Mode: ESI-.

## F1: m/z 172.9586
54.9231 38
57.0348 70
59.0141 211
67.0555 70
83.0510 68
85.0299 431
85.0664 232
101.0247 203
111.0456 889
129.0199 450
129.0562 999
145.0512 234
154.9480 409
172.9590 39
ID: Neutral losses: H2O to 154.9480. No formula scored well. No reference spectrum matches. The spectrum may be mixed. RT 1.3 min. Energy setting: 30.

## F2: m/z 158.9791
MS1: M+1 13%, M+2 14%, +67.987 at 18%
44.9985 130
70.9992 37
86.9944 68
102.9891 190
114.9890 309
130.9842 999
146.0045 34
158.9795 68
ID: Likely magnesium adduct ion: MgC3H3O6-. RT 1.3 min. Energy setting: 30.

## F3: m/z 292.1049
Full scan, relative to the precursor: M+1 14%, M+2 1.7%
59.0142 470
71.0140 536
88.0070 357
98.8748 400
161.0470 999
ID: [M+HCOO]- of C10H17NO6; a weak lead is Linamarin, CC(C)(C#N)OC1OC(CO)C(O)C(O)C1O or something close to it. Likely class: Organooxygen compounds. This scan alone may not settle the call. RT 1.3 min. Energy setting: 30.
Peaks:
59.0142 = C2H3O2-
71.0140 = C3H3O2-
161.0470 = C6H9O5-
Candidates, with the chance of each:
Linamarin, CC(C)(C#N)OC1OC(CO)C(O)C(O)C1O as [M+HCOO]-: 0.57
3,4-Dihydroxy-3-(hydroxymethyl)butanenitrile 4-glucoside, N#CCC(O)(CO)COC1OC(CO)C(O)C(O)C1O as [M-H]-: 0.07
CC(C#N)C(O)(O)COC1OC(CO)C(O)C(O)C1O as [M-H]-: 0.03
something else: 0.33

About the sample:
Acquired on: Thermo Orbitrap Exploris 120
Method: negative ion mode
Group: thermophile
Strain: isolate BR2
Material: sterilized milk culture
Treatment: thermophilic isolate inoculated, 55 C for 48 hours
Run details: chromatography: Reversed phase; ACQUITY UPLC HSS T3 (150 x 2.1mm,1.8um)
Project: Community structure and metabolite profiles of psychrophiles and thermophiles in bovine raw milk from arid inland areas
